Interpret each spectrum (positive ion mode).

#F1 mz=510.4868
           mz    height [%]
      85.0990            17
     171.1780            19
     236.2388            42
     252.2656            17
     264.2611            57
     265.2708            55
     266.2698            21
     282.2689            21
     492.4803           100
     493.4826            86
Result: Composition C32H64NO3+; not identified further. Elutes at 9.4 min.

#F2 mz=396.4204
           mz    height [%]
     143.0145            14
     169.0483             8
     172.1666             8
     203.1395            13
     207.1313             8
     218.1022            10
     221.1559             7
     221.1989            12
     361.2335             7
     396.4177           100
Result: Ion formula probably C26H54NO+. A better scan would help confirm this. Elutes at 9.5 min.

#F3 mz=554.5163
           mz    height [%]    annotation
     124.1190            10
     153.1644            10     C11H21+
     163.1400            14
     200.0967            12
     252.2679            27    C17H34N+
     264.2671           100    C18H34N+
     283.2659            14
     519.5110            31
     536.4998            70  C34H66NO3+
     537.5092            17
Result: Probably Cer 34:1;O3, C34H67NO4, as [M+H]+. Estimated probability 0.75. Elutes at 9.6 min.

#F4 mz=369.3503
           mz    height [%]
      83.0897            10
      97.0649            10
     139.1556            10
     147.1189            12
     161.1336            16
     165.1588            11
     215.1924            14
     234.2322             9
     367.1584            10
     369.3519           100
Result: Composition C27H45+; not identified further. A better scan would help confirm this. Elutes at 9.6 min.

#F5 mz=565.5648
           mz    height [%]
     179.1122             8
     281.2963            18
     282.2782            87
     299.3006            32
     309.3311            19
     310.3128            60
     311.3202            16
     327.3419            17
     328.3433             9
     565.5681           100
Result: Ion formula probably C36H73N2O2+. Elutes at 9.7 min.

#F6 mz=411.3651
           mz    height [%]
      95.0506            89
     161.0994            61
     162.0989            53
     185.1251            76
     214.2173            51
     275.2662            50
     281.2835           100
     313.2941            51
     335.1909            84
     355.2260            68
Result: Ion formula probably C29H47O+. A better scan would help confirm this. Elutes at 9.7 min.

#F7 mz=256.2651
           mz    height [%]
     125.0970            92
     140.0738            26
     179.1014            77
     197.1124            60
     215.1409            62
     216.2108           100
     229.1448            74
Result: Ion formula probably C16H34NO+. A better scan would help confirm this. Elutes at 9.7 min.

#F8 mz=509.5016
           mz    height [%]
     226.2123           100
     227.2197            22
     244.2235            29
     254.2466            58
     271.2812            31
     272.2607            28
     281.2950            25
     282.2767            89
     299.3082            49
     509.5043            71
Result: Ion formula probably C32H65N2O2+. A better scan would help confirm this. Elutes at 9.8 min.

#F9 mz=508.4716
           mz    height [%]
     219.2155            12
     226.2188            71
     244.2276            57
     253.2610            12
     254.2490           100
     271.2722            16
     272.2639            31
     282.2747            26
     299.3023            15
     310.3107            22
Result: Ion formula probably C32H62NO3+. A better scan would help confirm this. Elutes at 9.8 min.

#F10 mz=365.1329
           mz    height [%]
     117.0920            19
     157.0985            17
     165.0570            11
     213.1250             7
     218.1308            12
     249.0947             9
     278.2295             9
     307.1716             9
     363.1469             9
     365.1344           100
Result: Ion formula probably C20H22NaO5+. Another ion of the same compound would help confirm this. Elutes at 9.8 min.

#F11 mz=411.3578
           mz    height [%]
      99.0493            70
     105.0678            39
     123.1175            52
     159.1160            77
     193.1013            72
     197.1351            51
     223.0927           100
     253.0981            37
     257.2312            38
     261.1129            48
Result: Ion formula probably C29H47O+. A better scan would help confirm this. Elutes at 9.8 min.

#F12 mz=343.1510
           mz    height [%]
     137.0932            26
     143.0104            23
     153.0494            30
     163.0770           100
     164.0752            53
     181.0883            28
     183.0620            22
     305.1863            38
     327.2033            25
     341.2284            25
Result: Composition C20H23O5+; not identified further. A better scan would help confirm this. Some main peaks are unassigned, so the spectrum may be mixed. Elutes at 9.8 min.

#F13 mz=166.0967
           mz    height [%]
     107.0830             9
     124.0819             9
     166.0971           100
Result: Ion formula probably C8H12N3O+. A better scan would help confirm this. Elutes at 9.9 min.

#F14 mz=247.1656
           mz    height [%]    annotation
      83.0601             3
     124.0868           100    C6H10N3+
     165.1090             2
     206.1428             7
     207.1284             2
     230.1414             4
     247.1670            43 C12H19N6+ (precursor)
Result: Ion formula probably C12H19N6+. A better scan would help confirm this. Estimated probability 0.89. Elutes at 9.9 min.

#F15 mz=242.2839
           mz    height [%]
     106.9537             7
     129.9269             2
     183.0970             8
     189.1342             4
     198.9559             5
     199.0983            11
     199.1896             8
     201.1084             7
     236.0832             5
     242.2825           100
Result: Ion formula probably C16H36N+. Elutes at 9.9 min.

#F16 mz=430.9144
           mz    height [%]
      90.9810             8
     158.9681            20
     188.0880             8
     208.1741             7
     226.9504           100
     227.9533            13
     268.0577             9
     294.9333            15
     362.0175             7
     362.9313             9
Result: Reads as inorganic or metal-containing ion. Estimated probability 0.80. Elutes at 9.9 min.

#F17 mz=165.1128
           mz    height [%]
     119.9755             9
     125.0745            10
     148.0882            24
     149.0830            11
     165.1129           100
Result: Ion formula probably C8H13N4+. A better scan would help confirm this. Elutes at 9.9 min.

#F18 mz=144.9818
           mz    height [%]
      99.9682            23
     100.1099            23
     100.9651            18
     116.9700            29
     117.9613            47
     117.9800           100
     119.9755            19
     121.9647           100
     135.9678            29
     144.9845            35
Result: Ion formula probably C5H2N2NaS+. A better scan would help confirm this. Some main peaks are unassigned, so the spectrum may be mixed. Elutes at 10.0 min.

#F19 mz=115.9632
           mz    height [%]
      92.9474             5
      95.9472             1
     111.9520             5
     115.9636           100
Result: Reads as inorganic or metal-containing ion. A better scan would help confirm this. Estimated probability 0.76. Elutes at 10.0 min.

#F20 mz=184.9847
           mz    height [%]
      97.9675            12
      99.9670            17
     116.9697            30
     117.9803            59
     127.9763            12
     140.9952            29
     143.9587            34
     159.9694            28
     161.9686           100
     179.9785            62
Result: Reads as inorganic or metal-containing ion. Estimated probability 0.80. Elutes at 10.0 min.

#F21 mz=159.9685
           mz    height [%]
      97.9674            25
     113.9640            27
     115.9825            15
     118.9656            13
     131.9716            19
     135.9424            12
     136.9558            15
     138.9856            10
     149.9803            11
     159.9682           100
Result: Ion formula probably C4H2NO4S+. A better scan would help confirm this. Elutes at 10.0 min.

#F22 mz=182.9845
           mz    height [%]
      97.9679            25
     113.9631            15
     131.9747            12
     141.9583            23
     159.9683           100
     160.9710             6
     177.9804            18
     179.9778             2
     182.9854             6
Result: Reads as inorganic or metal-containing ion. Estimated probability 0.80. Elutes at 10.0 min.

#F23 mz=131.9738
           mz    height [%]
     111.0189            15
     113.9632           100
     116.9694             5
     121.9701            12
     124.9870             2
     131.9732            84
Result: Probably not a sample metabolite as such: iron adduct ion, FeC2H6NO2+. A better scan would help confirm this. Estimated probability 0.93. Elutes at 10.0 min.

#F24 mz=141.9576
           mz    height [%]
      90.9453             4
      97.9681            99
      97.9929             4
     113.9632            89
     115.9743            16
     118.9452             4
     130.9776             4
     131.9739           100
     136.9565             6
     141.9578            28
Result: Reads as inorganic or metal-containing ion. Estimated probability 0.80. Elutes at 10.0 min.

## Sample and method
Sample origin: Homo sapiens
Mass spectrometer: maXis
Preparation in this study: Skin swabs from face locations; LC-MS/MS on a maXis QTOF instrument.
Sample metadata: treatment: Colgate facial cleanser; material: facial skin swab; time: day 1, 4 hours after first use
Title: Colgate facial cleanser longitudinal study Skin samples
